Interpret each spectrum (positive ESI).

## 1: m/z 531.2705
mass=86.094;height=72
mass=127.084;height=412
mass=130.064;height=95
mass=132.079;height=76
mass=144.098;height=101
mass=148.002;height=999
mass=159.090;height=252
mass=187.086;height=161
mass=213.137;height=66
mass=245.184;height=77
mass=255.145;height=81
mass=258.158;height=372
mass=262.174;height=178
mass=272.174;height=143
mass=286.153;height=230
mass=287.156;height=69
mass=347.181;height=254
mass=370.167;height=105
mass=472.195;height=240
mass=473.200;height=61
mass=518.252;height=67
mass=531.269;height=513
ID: Likely formula C23H44N2O8S ([M+Na]+, ion C23H44N2NaO8S+). Likely class: Fatty Acyls. This ion alone may not settle the call. (p = 0.90). Retention time: 4.1 min.
Peak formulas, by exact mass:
531.269 = C23H44N2NaO8S+ (precursor)
472.195 = C20H35NNaO8S+ (loss of C3H9N)
262.174 = C14H25NNaO2+
159.090 = C10H11N2+
132.079 = C9H10N+
130.064 = C9H8N+
86.094 = C5H12N+

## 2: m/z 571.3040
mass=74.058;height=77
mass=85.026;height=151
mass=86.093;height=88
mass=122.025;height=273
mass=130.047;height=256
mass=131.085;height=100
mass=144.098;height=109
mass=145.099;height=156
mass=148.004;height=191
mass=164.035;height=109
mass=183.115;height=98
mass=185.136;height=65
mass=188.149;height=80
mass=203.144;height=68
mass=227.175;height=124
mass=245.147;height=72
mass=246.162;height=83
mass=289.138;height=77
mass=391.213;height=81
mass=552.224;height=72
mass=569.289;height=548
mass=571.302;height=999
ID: Ion formula probably C26H48N2NaO8S+. This ion alone may not settle the call. (p = 0.61). Retention time: 4.1 min.
Peak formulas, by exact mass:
571.302 = C26H48N2NaO8S+ (precursor)
203.144 = C11H23OS+
164.035 = C5H10NO3S+
131.085 = C10H11+
130.047 = C3H9NNaO3+
122.025 = C3H8NO2S+
74.058 = C3H8NO+

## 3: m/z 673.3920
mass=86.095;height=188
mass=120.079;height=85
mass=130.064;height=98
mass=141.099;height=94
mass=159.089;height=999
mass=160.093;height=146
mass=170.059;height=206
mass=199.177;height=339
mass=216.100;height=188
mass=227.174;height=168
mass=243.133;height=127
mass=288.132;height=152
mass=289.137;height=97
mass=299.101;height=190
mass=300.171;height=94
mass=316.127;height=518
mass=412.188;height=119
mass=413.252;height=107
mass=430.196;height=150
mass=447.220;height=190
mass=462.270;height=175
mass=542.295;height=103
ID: By mass alone: 130.064 C9H8N+, 86.095 C5H12N+. Formula: undetermined. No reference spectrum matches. Retention time: 4.2 min.

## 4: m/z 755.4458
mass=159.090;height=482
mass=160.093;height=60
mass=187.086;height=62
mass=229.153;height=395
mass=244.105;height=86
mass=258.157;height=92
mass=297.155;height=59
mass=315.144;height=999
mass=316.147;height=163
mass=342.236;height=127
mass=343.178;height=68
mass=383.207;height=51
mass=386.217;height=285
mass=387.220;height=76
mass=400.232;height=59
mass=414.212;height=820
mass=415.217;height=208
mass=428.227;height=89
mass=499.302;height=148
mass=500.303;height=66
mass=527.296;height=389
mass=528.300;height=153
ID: Formula: undetermined. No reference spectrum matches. Retention time: 4.3 min.

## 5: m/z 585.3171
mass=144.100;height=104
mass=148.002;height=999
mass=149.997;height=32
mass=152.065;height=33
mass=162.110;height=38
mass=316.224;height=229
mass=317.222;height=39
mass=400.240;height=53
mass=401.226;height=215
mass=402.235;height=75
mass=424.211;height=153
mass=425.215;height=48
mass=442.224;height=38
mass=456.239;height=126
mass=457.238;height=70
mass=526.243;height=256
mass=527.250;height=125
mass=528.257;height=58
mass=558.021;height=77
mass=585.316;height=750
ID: Ion formula probably C27H50N2NaO8S+. (p = 0.65). Retention time: 4.9 min.
Chance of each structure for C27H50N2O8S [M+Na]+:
C[N+](C)(C)CC(CC(=O)[O-])OC(=O)CCCCCCCC=CCCCCCCCC(=O)NCCS(=O)(=O)O (in silico), p=0.15
something else, p=0.85
Peak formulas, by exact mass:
585.316 = C27H50N2NaO8S+ (precursor)
528.257 = C24H43NNaO8S+ (loss of C3H7N)
526.243 = C24H41NNaO8S+ (loss of C3H9N)
424.211 = C20H35NNaO5S+
144.100 = C7H14NO2+

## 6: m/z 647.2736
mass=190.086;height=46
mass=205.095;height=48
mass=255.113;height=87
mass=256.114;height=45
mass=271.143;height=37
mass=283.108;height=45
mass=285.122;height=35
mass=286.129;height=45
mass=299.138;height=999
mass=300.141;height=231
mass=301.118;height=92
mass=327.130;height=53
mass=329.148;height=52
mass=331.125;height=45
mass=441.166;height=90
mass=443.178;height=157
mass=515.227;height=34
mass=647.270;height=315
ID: Ranked ion formulas (unconfirmed): C39H39N2O7+ (100% of fragment height). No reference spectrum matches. Retention time: 5.5 min.

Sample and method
Sample origin: Mus musculus
Acquired on: maXis
Study design: Fecal metabolomics of mice in a study of how CRTAM modulation affects the balance between gut microbiota and the mucosal immune system, at baseline and during enteric Salmonella infection. Fecal samples were collected from individual mice at several days around infection, alongside extraction blanks.
Sex: male
Time: day 15
Treatment: Salmonella infection
Method: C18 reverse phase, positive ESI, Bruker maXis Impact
Health: unhealthy (Salmonella infected)
Extract: 50% methanol
Material: feces
Study: SEED - Mouse Fecal Samples
Repository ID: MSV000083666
